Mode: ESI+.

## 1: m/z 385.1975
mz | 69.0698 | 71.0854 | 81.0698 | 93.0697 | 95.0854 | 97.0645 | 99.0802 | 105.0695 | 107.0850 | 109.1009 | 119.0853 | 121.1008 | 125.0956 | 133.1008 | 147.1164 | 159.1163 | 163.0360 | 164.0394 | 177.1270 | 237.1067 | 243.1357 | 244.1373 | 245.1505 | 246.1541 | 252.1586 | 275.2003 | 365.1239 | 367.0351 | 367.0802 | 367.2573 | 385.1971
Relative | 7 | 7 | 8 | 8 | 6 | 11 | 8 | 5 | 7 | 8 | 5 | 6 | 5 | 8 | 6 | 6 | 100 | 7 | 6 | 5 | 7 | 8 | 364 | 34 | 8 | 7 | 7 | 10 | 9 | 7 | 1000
C21H30NaO5+; most likely C21H30O5 as [M+Na]+. No structure assigned. (p = 0.70). It comes off at 4.7 min.
Candidates for C21H30O5 [M+Na]+, with the chance of each: Talarolutin A, CC1CC(=O)C2=C(O1)OC1(C)CCC3C(C)(C)C(O)CC(=O)C3(C)C1C2 6%; CC1CC(=O)C2=C(O1)OC1(C)CCC3(O)C(C)(C)CCC(=O)C3(C)C1C2 4%; something else 90%
Fragment ions: m/z 163.0360 C7H8NaO3+; m/z 245.1505 C14H22NaO2+; m/z 385.1971 C21H30NaO5+ (precursor)

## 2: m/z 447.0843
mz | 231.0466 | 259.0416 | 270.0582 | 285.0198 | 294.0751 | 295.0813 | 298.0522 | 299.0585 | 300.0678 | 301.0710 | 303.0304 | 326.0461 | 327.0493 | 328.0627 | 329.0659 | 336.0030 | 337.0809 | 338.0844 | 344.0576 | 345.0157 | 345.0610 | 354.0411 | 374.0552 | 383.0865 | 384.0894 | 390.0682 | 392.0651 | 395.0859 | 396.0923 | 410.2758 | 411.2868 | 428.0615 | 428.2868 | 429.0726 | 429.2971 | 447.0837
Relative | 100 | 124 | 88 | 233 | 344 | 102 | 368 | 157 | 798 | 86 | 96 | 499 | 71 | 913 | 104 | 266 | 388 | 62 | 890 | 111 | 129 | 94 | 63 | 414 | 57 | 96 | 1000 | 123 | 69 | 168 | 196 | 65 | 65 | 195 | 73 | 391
C20H19N2O8S+; most likely C20H18N2O8S as [M+H]+. No structure assigned. (p = 0.81). It comes off at 4.7 min.
Fragment ions: m/z 231.0466 C13H11O2S+; m/z 259.0416 C14H11O3S+; m/z 270.0582 C15H12NO2S+; m/z 285.0198 C15H9O4S+; m/z 294.0751 C17H12NO4+; m/z 298.0522 C16H12NO3S+; m/z 300.0678 C16H14NO3S+; m/z 303.0304 C15H11O5S+; m/z 328.0627 C17H14NO4S+; m/z 336.0030 C13H8N2O7S+•; m/z 337.0809 C18H13N2O5+; m/z 344.0576 C17H14NO5S+; m/z 345.0157 C15H9N2O6S+; m/z 354.0411 C18H12NO5S+ loss of C2H7NO3; m/z 383.0865 C19H15N2O7+ loss of CH4OS; m/z 392.0651 C17H16N2O7S+•; m/z 395.0859 C20H15N2O7+ loss of H4OS; m/z 429.0726 C20H17N2O7S+ loss of H2O; m/z 447.0837 C20H19N2O8S+ (precursor)

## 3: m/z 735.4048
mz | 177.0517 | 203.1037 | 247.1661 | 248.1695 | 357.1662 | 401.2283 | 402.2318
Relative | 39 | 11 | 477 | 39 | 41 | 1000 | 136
C41H60NaO10+; most likely C41H60O10 as [M+Na]+. No structure assigned. Another ion of the same compound would help confirm this. (p = 0.71). It comes off at 4.8 min.
Fragment ions: m/z 247.1661 C14H24NaO2+; m/z 357.1662 C19H26NaO5+; m/z 401.2283 C22H34NaO5+

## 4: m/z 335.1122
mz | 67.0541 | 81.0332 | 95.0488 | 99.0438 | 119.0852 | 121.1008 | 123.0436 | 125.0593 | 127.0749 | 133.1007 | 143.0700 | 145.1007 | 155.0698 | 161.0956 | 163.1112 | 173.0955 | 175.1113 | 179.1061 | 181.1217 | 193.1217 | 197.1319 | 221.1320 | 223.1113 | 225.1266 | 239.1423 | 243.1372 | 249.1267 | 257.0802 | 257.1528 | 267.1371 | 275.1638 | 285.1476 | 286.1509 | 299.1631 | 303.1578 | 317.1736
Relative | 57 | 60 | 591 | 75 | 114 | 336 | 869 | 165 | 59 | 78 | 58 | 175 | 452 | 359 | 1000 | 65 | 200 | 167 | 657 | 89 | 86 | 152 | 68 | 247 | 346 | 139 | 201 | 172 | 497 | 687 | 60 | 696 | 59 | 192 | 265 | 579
Best ion formula, uncertain: C17H19O7+. This scan alone may not settle the call. (p = 0.81). It comes off at 4.8 min.
Fragment ions: m/z 67.0541 C5H7+; m/z 81.0332 C5H5O+; m/z 95.0488 C6H7O+; m/z 99.0438 C5H7O2+; m/z 119.0852 C9H11+; m/z 121.1008 C9H13+; m/z 123.0436 C7H7O2+; m/z 125.0593 C7H9O2+; m/z 127.0749 C7H11O2+; m/z 133.1007 C10H13+; m/z 143.0700 C7H11O3+; m/z 145.1007 C11H13+; m/z 155.0698 C8H11O3+; m/z 161.0956 C11H13O+; m/z 163.1112 C11H15O+; m/z 173.0955 C12H13O+; m/z 175.1113 C12H15O+; m/z 179.1061 C11H15O2+; m/z 223.1113 C16H15O+; m/z 257.0802 C15H13O4+ loss of C2H6O3

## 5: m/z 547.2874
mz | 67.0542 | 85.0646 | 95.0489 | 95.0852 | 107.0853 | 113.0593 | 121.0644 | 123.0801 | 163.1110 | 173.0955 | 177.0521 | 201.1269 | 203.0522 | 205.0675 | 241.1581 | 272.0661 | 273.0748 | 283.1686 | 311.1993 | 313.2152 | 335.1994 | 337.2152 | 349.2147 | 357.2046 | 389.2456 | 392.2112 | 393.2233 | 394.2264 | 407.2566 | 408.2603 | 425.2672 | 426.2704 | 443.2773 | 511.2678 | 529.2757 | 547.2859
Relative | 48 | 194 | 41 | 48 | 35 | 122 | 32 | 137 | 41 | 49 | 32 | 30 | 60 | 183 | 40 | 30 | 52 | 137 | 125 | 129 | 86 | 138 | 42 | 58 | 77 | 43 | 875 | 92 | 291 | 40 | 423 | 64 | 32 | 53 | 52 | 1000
Best ion formula, uncertain: C30H43O9+. (p = 0.59). It comes off at 4.7 min.
Fragment ions: m/z 67.0542 C5H7+; m/z 85.0646 C5H9O+; m/z 95.0489 C6H7O+; m/z 95.0852 C7H11+; m/z 113.0593 C6H9O2+; m/z 123.0801 C8H11O+; m/z 163.1110 C11H15O+; m/z 173.0955 C12H13O+; m/z 241.1581 C17H21O+; m/z 273.0748 C15H13O5+; m/z 283.1686 C19H23O2+; m/z 311.1993 C21H27O2+; m/z 313.2152 C21H29O2+; m/z 335.1994 C23H27O2+; m/z 337.2152 C23H29O2+; m/z 349.2147 C24H29O2+; m/z 357.2046 C22H29O4+; m/z 389.2456 C27H33O2+; m/z 407.2566 C27H35O3+; m/z 425.2672 C27H37O4+; m/z 511.2678 C30H39O7+ loss of 2 H2O; m/z 547.2859 C30H43O9+ (precursor)

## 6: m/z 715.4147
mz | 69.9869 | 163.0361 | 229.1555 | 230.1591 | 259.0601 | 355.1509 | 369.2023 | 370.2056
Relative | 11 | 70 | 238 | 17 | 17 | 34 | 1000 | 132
Best ion formula, uncertain: C42H60NaO8+. (p = 0.69). It comes off at 4.7 min.
Fragment ions: m/z 163.0361 C7H8NaO3+; m/z 229.1555 C14H22NaO+; m/z 369.2023 C21H30NaO4+

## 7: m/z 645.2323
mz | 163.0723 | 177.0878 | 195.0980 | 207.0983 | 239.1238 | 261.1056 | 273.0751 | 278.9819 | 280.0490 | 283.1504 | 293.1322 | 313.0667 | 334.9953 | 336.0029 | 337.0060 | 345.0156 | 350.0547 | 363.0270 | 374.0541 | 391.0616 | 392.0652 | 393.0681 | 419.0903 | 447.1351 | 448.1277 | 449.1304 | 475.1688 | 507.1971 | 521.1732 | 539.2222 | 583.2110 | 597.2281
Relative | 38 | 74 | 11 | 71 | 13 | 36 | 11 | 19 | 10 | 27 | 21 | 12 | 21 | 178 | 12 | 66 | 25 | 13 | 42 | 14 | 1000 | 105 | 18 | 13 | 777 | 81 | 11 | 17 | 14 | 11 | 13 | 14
Best ion formula, uncertain: C33H39O13+. What was isolated is the M+2 isotope of that ion. It comes off at 4.9 min.

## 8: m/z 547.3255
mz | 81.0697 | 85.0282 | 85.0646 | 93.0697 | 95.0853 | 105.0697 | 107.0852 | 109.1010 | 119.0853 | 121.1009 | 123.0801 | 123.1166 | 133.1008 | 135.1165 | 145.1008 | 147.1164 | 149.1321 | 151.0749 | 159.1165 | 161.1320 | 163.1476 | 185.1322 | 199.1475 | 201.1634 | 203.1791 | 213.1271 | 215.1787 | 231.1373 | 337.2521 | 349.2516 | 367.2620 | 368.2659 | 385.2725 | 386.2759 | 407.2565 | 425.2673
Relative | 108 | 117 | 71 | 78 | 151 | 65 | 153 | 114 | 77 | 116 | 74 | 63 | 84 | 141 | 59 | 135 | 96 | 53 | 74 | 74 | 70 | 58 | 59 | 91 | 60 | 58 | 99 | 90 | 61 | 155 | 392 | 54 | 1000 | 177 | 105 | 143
C31H47O8+; most likely C31H46O8 as [M+H]+. No structure assigned. (p = 0.85). It comes off at 4.9 min.
Fragment ions: m/z 81.0697 C6H9+; m/z 85.0282 C4H5O2+; m/z 85.0646 C5H9O+; m/z 93.0697 C7H9+; m/z 95.0853 C7H11+; m/z 105.0697 C8H9+; m/z 107.0852 C8H11+; m/z 109.1010 C8H13+; m/z 119.0853 C9H11+; m/z 121.1009 C9H13+; m/z 123.0801 C8H11O+; m/z 123.1166 C9H15+; m/z 133.1008 C10H13+; m/z 135.1165 C10H15+; m/z 145.1008 C11H13+; m/z 147.1164 C11H15+; m/z 149.1321 C11H17+; m/z 151.0749 C9H11O2+; m/z 159.1165 C12H15+; m/z 161.1320 C12H17+; m/z 163.1476 C12H19+; m/z 185.1322 C14H17+; m/z 199.1475 C15H19+; m/z 201.1634 C15H21+; m/z 203.1791 C15H23+; m/z 213.1271 C15H17O+; m/z 215.1787 C16H23+; m/z 231.1373 C15H19O2+; m/z 337.2521 C24H33O+; m/z 349.2516 C25H33O+; m/z 367.2620 C25H35O2+; m/z 385.2725 C25H37O3+; m/z 425.2673 C27H37O4+

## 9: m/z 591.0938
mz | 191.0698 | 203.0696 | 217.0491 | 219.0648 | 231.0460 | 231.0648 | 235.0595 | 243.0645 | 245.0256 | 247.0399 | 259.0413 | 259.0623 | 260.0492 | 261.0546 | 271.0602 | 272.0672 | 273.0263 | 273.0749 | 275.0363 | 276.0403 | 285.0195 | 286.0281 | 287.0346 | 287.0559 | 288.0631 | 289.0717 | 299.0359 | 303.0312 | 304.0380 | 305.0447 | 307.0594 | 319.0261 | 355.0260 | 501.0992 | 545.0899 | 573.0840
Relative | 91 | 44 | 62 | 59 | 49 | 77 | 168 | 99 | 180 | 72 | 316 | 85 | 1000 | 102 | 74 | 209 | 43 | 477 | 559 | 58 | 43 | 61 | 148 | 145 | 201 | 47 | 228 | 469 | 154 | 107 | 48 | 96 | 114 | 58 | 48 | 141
Best ion formula, uncertain: C30H23O11S+. (p = 0.77). It comes off at 4.8 min.
Fragment ions: m/z 191.0698 C11H11O3+; m/z 203.0696 C12H11O3+; m/z 217.0491 C12H9O4+; m/z 219.0648 C12H11O4+; m/z 231.0460 C13H11O2S+; m/z 231.0648 C13H11O4+; m/z 235.0595 C12H11O5+; m/z 243.0645 C14H11O4+; m/z 245.0256 C13H9O3S+; m/z 259.0413 C14H11O3S+; m/z 260.0492 C14H12O3S+•; m/z 271.0602 C15H11O5+; m/z 272.0672 C15H12O5+•; m/z 273.0749 C15H13O5+; m/z 275.0363 C14H11O4S+; m/z 299.0359 C16H11O4S+; m/z 303.0312 C15H11O5S+; m/z 307.0594 C18H11O5+; m/z 319.0261 C15H11O6S+; m/z 355.0260 C18H11O6S+; m/z 501.0992 C28H21O7S+ loss of C2H2O4; m/z 545.0899 C29H21O9S+ loss of CH2O2; m/z 573.0840 C30H21O10S+ loss of H2O

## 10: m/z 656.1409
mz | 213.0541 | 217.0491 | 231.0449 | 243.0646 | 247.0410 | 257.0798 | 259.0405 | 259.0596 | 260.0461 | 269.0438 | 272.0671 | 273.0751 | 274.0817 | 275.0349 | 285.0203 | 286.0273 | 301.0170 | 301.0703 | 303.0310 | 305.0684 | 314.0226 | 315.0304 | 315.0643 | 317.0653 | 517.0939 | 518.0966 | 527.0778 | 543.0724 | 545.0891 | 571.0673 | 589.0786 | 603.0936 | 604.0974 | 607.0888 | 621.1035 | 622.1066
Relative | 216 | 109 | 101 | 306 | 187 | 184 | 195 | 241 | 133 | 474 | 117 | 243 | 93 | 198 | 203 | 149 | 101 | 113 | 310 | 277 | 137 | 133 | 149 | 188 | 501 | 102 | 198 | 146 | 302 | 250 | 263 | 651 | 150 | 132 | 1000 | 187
Best ion formula, uncertain: C31H30NO13S+. (p = 0.80). It comes off at 4.8 min.
Fragment ions: m/z 213.0541 C13H9O3+; m/z 217.0491 C12H9O4+; m/z 243.0646 C14H11O4+; m/z 257.0798 C15H13O4+; m/z 259.0596 C14H11O5+; m/z 269.0438 C15H9O5+; m/z 272.0671 C15H12O5+•; m/z 273.0751 C15H13O5+; m/z 285.0203 C15H9O4S+; m/z 301.0703 C16H13O6+; m/z 303.0310 C15H11O5S+; m/z 305.0684 C12H17O7S+; m/z 315.0643 C20H11O4+; m/z 317.0653 C16H13O7+; m/z 517.0939 C28H21O8S+; m/z 527.0778 C29H19O8S+; m/z 543.0724 C29H19O9S+; m/z 545.0891 C29H21O9S+; m/z 571.0673 C30H19O10S+ loss of CH11NO3; m/z 589.0786 C30H21O11S+ loss of CH9NO2; m/z 603.0936 C31H23O11S+ loss of 2 H2O + NH3; m/z 607.0888 C30H23O12S+ loss of CH7NO; m/z 621.1035 C31H25O12S+ loss of H2O + NH3

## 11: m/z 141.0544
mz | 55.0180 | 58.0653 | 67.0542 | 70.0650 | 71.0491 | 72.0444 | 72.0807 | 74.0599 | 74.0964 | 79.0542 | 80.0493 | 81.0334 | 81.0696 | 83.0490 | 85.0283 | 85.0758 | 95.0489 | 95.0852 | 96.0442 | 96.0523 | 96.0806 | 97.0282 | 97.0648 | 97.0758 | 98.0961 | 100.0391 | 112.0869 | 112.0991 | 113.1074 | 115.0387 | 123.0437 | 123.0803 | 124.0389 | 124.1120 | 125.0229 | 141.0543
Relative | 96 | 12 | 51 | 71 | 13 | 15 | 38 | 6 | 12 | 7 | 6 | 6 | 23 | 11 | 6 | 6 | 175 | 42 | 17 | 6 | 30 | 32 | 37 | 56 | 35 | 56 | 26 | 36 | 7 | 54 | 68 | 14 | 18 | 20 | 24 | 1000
Mass differences fit H2O to 123.0437, CO2 to 97.0648, CH2O2 to 95.0489, C2H2O3 to 67.0542. Low-mass fragments fit 125.0229 C6H5O3+, 123.0437 C7H7O2+, 115.0387 C5H7O3+, 100.0391 C4H6NO2+, 97.0648 C6H9O+, 97.0282 C5H5O2+, 96.0442 C5H6NO+, 95.0489 C6H7O+, 83.0490 C5H7O+, 81.0696 C6H9+, 74.0964 C4H12N+, 72.0444 C3H6NO+, 71.0491 C4H7O+, 67.0542 C5H7+, 55.0180 C3H3O+. It comes off at 4.9 min.

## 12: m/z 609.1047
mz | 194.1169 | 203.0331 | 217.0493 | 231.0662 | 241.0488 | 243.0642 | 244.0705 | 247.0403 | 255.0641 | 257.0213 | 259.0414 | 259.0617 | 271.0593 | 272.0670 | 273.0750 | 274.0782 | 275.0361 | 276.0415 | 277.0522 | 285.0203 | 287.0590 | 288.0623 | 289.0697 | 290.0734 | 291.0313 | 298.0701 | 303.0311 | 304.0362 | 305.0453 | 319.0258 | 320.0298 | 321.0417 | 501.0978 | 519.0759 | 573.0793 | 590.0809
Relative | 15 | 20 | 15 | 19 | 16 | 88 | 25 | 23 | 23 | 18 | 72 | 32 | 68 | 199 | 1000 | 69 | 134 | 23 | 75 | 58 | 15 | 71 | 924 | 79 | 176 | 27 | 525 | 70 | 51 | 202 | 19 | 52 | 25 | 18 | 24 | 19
Best ion formula, uncertain: C30H25O12S+. (p = 0.90). It comes off at 4.8 min.
Fragment ions: m/z 243.0642 C14H11O4+; m/z 259.0414 C14H11O3S+; m/z 271.0593 C15H11O5+; m/z 272.0670 C15H12O5+•; m/z 273.0750 C15H13O5+; m/z 275.0361 C14H11O4S+; m/z 277.0522 C14H13O4S+; m/z 285.0203 C15H9O4S+; m/z 289.0697 C15H13O6+; m/z 291.0313 C14H11O5S+; m/z 303.0311 C15H11O5S+; m/z 319.0258 C15H11O6S+; m/z 321.0417 C15H13O6S+

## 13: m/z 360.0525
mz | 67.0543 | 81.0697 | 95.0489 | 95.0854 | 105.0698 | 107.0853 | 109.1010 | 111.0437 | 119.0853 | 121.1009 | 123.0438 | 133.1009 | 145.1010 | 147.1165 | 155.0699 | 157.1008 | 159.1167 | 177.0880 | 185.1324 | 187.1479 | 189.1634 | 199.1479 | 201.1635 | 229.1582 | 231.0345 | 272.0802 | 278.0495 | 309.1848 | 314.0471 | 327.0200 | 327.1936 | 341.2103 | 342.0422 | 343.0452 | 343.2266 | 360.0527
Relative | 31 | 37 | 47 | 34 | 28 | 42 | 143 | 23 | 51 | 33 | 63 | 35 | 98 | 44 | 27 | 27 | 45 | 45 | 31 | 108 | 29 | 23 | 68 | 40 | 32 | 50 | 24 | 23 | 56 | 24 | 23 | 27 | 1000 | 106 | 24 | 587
C17H14NO6S+; most likely C17H13NO6S as [M+H]+. No structure assigned. (p = 0.72). It comes off at 4.9 min.
Fragment ions: m/z 95.0489 C6H7O+; m/z 123.0438 C7H7O2+; m/z 314.0471 C16H12NO4S+ loss of CH2O2; m/z 342.0422 C17H12NO5S+ loss of H2O; m/z 360.0527 C17H14NO6S+ (precursor)

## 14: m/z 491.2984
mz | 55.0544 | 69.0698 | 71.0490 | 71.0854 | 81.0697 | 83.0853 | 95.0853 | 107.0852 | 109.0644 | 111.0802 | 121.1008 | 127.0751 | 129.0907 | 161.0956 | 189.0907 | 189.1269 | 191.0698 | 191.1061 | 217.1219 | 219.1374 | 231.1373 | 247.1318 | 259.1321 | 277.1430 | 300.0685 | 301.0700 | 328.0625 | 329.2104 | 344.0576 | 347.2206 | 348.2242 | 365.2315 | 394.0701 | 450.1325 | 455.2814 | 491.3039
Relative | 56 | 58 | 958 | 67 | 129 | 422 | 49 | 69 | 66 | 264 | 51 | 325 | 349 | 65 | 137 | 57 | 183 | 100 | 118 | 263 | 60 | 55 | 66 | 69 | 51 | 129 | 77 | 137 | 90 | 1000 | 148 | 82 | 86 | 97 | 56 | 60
Best ion formula, uncertain: C28H43O7+. (p = 0.81). It comes off at 4.8 min.
Fragment ions: m/z 55.0544 C4H7+; m/z 69.0698 C5H9+; m/z 71.0490 C4H7O+; m/z 71.0854 C5H11+; m/z 81.0697 C6H9+; m/z 83.0853 C6H11+; m/z 95.0853 C7H11+; m/z 107.0852 C8H11+; m/z 109.0644 C7H9O+; m/z 111.0802 C7H11O+; m/z 121.1008 C9H13+; m/z 127.0751 C7H11O2+; m/z 129.0907 C7H13O2+; m/z 161.0956 C11H13O+; m/z 189.0907 C12H13O2+; m/z 189.1269 C13H17O+; m/z 191.0698 C11H11O3+; m/z 191.1061 C12H15O2+; m/z 217.1219 C14H17O2+; m/z 219.1374 C14H19O2+; m/z 231.1373 C15H19O2+; m/z 247.1318 C15H19O3+; m/z 259.1321 C16H19O3+; m/z 277.1430 C16H21O4+; m/z 329.2104 C21H29O3+; m/z 347.2206 C21H31O4+; m/z 365.2315 C21H33O5+; m/z 491.3039 C28H43O7+ (precursor)

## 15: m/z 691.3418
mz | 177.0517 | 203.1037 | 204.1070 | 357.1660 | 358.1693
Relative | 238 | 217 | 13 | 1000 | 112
Ranked ion formulas (unconfirmed): C38H52NaO10+ 0.27. It comes off at 4.8 min.

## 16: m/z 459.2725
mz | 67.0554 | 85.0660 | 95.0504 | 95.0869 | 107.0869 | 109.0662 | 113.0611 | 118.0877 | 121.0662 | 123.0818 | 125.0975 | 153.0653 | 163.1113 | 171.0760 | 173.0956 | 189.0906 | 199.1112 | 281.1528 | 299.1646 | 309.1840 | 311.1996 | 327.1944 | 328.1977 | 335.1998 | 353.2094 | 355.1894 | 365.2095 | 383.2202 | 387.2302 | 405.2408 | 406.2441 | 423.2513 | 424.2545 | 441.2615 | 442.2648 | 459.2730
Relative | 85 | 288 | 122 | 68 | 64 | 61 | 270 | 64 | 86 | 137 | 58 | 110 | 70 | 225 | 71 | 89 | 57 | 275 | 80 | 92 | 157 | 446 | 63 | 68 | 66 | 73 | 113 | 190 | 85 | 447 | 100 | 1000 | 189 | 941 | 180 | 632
C27H39O6+; most likely C27H38O6 as [M+H]+. No structure assigned. Class: Steroids and steroid derivatives. (p = 0.71). It comes off at 4.8 min.
Fragment ions: m/z 163.1113 C11H15O+; m/z 173.0956 C12H13O+; m/z 189.0906 C12H13O2+; m/z 199.1112 C14H15O+; m/z 281.1528 C19H21O2+; m/z 309.1840 C21H25O2+; m/z 311.1996 C21H27O2+; m/z 327.1944 C21H27O3+; m/z 353.2094 C23H29O3+; m/z 355.1894 C22H27O4+; m/z 365.2095 C24H29O3+ loss of C3H10O3; m/z 383.2202 C24H31O4+ loss of C3H8O2; m/z 387.2302 C27H31O2+ loss of H8O4; m/z 405.2408 C27H33O3+ loss of 3 H2O; m/z 423.2513 C27H35O4+ loss of 2 H2O; m/z 441.2615 C27H37O5+ loss of H2O; m/z 459.2730 C27H39O6+ (precursor)

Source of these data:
Species: Alternaria
Acquired on: Q Exactive
Sample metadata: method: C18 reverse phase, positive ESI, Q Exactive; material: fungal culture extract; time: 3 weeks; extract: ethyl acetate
Data set: Chemical and Genetic Fungal Diversity
